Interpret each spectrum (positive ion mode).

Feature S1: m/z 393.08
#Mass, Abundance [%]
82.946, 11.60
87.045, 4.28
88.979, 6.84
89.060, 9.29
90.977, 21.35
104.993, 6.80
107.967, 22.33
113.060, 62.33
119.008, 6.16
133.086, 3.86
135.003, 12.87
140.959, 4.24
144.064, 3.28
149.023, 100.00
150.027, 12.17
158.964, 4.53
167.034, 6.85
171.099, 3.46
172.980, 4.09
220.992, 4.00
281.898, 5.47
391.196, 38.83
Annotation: Small ions: 113.060 C6H9O2+, 89.060 C4H9O2+. Formula: undetermined. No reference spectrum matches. It comes off at 99 s.

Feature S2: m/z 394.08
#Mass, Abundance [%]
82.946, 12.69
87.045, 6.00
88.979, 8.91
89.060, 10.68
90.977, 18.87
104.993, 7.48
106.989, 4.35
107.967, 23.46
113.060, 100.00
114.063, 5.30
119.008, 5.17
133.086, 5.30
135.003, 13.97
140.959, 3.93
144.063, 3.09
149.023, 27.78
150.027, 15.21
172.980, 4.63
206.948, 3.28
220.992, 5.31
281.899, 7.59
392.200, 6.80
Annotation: Small ions: 113.060 C6H9O2+, 89.060 C4H9O2+, 87.045 C4H7O2+. Formula: undetermined. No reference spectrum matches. It comes off at 93 s.

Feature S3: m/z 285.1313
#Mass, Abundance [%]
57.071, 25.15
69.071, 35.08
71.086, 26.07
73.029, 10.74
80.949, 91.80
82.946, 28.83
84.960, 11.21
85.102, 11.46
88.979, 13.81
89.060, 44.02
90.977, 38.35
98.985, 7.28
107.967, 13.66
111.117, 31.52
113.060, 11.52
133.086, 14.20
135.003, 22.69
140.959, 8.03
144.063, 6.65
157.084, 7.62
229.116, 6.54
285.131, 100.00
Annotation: Small ions: 113.060 C6H9O2+, 111.117 C8H15+, 89.060 C4H9O2+, 85.102 C6H13+, 73.029 C3H5O2+, 71.086 C5H11+, 69.071 C5H9+. Possible markers: 89.060 (polyethylene glycol unit). Formula: undetermined. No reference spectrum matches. It comes off at 102 s.

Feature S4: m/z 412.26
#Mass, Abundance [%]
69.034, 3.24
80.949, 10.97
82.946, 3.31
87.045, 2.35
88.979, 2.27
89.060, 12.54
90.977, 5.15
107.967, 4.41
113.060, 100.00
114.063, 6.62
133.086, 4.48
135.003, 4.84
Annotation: Small ions: 113.060 C6H9O2+, 89.060 C4H9O2+. Formula: undetermined. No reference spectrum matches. It comes off at 98 s.

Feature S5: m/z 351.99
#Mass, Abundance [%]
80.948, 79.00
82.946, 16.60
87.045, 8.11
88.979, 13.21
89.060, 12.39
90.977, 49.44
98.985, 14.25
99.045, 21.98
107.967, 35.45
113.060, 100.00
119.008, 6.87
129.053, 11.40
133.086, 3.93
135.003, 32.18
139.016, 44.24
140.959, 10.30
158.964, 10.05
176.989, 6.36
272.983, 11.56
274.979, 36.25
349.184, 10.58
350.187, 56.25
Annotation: Small ions: 113.060 C6H9O2+, 99.045 C5H7O2+, 89.060 C4H9O2+, 87.045 C4H7O2+. Formula: undetermined. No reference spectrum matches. It comes off at 96 s.

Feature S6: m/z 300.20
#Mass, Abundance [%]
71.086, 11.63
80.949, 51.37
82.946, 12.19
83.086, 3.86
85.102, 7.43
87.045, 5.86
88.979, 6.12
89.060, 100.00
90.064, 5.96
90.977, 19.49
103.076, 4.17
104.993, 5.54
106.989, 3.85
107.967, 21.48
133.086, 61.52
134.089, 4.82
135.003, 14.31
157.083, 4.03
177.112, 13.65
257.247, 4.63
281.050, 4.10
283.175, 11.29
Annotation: Small ions: 89.060 C4H9O2+, 87.045 C4H7O2+, 85.102 C6H13+, 71.086 C5H11+. Possible markers: 89.060 (polyethylene glycol unit). Formula: undetermined. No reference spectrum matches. It comes off at 101 s.

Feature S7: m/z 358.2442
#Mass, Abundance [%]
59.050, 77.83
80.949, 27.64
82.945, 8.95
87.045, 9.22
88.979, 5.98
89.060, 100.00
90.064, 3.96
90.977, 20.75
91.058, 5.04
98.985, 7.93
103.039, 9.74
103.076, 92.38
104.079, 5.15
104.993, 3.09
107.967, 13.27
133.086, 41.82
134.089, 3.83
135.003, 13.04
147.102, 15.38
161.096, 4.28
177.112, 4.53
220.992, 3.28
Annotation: Small ions: 103.076 C5H11O2+, 103.039 C4H7O3+, 89.060 C4H9O2+, 87.045 C4H7O2+, 59.050 C3H7O+. Possible markers: 89.060 (polyethylene glycol unit). Formula: undetermined. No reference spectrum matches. It comes off at 98 s.

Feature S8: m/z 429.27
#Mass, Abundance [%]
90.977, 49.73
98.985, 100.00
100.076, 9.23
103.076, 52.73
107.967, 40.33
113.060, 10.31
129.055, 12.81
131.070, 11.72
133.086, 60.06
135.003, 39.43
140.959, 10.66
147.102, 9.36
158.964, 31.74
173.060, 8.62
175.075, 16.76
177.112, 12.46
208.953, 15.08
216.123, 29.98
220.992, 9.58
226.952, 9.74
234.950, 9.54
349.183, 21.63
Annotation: Small ions: 113.060 C6H9O2+, 103.076 C5H11O2+, 100.076 C5H10NO+. Formula: undetermined. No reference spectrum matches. It comes off at 92 s.

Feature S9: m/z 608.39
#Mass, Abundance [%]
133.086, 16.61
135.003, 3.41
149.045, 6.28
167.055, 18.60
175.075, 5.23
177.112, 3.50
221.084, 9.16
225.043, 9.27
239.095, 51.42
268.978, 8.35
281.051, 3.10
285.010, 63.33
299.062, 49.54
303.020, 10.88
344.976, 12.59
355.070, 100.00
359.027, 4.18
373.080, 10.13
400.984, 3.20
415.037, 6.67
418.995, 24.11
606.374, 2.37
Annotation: Reads as siloxane background ion. It comes off at 93 s.

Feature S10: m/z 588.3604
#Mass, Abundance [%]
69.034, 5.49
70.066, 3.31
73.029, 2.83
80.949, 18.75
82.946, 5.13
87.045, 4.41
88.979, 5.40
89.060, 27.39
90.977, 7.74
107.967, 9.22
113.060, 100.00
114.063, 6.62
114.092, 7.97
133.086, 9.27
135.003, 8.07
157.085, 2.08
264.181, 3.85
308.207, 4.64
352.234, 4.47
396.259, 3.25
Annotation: Small ions: 114.092 C6H12NO+, 113.060 C6H9O2+, 89.060 C4H9O2+, 69.034 C4H5O+. Possible markers: 89.060 (polyethylene glycol unit). Formula: undetermined. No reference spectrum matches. It comes off at 93 s.

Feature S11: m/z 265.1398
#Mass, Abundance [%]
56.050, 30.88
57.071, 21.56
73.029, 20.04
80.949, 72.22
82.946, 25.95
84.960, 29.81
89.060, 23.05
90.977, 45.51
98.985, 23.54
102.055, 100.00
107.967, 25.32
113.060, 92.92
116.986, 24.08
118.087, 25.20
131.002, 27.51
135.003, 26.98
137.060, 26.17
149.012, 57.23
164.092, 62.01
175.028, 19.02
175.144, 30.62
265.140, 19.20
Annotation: Small ions: 118.087 C5H12NO2+, 113.060 C6H9O2+, 102.055 C4H8NO2+, 89.060 C4H9O2+, 73.029 C3H5O2+. Possible markers: 89.060 (polyethylene glycol unit). Formula: undetermined. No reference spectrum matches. It comes off at 93 s.

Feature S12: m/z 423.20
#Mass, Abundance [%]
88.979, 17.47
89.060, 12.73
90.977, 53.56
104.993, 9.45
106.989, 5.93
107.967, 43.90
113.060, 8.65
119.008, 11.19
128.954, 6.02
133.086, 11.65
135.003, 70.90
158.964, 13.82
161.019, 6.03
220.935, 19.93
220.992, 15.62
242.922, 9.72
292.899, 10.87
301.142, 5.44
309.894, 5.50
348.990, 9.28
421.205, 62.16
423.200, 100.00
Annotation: Small ions: 113.060 C6H9O2+, 89.060 C4H9O2+. Possible markers: 89.060 (polyethylene glycol unit). Formula: undetermined. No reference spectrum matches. It comes off at 92 s.

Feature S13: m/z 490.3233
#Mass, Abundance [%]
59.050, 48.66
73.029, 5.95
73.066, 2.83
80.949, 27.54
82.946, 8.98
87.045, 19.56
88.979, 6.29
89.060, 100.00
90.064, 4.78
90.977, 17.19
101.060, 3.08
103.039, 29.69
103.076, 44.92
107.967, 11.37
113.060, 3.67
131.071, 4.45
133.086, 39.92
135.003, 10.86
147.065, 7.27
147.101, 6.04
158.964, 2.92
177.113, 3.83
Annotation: Small ions: 103.076 C5H11O2+, 103.039 C4H7O3+, 89.060 C4H9O2+, 87.045 C4H7O2+, 73.029 C3H5O2+, 59.050 C3H7O+. Possible markers: 89.060 (polyethylene glycol unit). Formula: undetermined. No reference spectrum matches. It comes off at 99 s.

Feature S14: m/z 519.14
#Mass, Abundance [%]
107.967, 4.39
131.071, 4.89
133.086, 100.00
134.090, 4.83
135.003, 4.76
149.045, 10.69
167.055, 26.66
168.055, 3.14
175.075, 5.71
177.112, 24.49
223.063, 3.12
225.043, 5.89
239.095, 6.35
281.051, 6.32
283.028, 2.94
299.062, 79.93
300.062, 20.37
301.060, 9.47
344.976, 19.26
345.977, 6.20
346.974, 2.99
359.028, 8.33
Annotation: Reads as siloxane background ion. It comes off at 101 s.

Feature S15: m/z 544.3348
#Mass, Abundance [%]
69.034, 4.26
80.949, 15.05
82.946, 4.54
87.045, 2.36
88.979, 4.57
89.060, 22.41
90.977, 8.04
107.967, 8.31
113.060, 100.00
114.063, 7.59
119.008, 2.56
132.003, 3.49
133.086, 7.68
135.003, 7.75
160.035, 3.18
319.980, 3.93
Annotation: Small ions: 113.060 C6H9O2+, 89.060 C4H9O2+. Possible markers: 89.060 (polyethylene glycol unit). Formula: undetermined. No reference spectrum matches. It comes off at 90 s.

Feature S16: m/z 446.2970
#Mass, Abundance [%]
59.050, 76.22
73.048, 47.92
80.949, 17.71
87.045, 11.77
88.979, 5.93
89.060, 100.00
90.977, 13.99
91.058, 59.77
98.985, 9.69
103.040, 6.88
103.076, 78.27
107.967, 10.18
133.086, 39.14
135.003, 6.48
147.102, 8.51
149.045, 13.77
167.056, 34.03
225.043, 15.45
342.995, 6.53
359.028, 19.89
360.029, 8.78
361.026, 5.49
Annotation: Small ions: 103.076 C5H11O2+, 103.040 C4H7O3+, 89.060 C4H9O2+, 87.045 C4H7O2+, 59.050 C3H7O+. Possible markers: 89.060 (polyethylene glycol unit). Formula: undetermined. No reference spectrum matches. It comes off at 97 s.

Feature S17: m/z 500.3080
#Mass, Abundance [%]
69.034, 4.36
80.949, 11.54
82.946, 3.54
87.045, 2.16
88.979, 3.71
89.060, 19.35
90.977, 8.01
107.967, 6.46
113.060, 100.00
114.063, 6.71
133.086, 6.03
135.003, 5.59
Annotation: Small ions: 113.060 C6H9O2+, 89.060 C4H9O2+. Possible markers: 89.060 (polyethylene glycol unit). Formula: undetermined. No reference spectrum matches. It comes off at 87 s.

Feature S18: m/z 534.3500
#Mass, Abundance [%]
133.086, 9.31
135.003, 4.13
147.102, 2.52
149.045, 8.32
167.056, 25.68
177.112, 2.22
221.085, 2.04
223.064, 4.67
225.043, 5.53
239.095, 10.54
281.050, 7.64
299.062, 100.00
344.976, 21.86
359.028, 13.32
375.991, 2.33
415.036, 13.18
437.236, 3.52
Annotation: Reads as siloxane background ion. It comes off at 93 s.

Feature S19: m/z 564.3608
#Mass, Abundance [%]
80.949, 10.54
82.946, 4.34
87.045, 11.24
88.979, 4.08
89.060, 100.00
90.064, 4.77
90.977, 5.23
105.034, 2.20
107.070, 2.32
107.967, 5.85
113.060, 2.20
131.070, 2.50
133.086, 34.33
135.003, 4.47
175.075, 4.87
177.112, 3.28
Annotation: Small ions: 89.060 C4H9O2+, 87.045 C4H7O2+. Possible markers: 89.060 (polyethylene glycol unit). Formula: undetermined. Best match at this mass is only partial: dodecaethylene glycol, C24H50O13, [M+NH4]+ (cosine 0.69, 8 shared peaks). It comes off at 100 s.

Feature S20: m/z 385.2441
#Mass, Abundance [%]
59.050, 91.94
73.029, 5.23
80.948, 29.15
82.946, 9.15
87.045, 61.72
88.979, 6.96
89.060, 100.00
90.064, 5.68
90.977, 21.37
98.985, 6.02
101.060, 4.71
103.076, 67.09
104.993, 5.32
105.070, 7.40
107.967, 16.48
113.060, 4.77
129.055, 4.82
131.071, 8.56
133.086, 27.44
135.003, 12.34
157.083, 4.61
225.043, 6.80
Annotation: Small ions: 131.071 C6H11O3+, 105.070 C8H9+, 103.076 C5H11O2+, 89.060 C4H9O2+, 87.045 C4H7O2+, 73.029 C3H5O2+, 59.050 C3H7O+. Possible markers: 89.060 (polyethylene glycol unit). Formula: undetermined. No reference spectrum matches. It comes off at 97 s.

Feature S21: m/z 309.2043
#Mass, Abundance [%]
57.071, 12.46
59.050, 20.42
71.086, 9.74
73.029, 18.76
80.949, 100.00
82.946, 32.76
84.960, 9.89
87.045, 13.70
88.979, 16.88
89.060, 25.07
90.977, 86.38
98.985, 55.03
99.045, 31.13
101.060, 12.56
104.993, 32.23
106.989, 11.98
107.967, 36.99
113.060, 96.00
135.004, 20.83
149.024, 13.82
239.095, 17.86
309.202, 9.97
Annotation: Small ions: 113.060 C6H9O2+, 101.060 C5H9O2+, 99.045 C5H7O2+, 89.060 C4H9O2+, 87.045 C4H7O2+, 73.029 C3H5O2+, 71.086 C5H11+, 59.050 C3H7O+, 57.071 C4H9+. Possible markers: 89.060 (polyethylene glycol unit). Formula: undetermined. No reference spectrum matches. It comes off at 91 s.

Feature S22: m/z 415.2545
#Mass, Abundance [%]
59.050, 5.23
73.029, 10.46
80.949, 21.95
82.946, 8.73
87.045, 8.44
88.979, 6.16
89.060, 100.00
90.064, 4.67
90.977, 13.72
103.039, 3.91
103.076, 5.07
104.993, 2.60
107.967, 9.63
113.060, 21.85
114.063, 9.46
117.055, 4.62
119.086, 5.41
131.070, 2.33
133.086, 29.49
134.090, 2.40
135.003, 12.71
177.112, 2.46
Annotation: Small ions: 119.086 C9H11+, 113.060 C6H9O2+, 103.076 C5H11O2+, 89.060 C4H9O2+, 87.045 C4H7O2+, 73.029 C3H5O2+, 59.050 C3H7O+. Possible markers: 89.060 (polyethylene glycol unit). Formula: undetermined. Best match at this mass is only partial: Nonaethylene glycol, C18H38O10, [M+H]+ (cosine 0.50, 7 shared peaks). It comes off at 98 s.

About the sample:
Sample origin: Theonella swinhoei
MS platform: Q Exactive
Study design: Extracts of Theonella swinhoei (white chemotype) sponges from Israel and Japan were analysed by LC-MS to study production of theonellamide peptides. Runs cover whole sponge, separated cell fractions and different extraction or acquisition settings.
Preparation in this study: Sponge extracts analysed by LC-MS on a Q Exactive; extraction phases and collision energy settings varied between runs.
Study: Theonella swinhoei (white chemotype)
Repository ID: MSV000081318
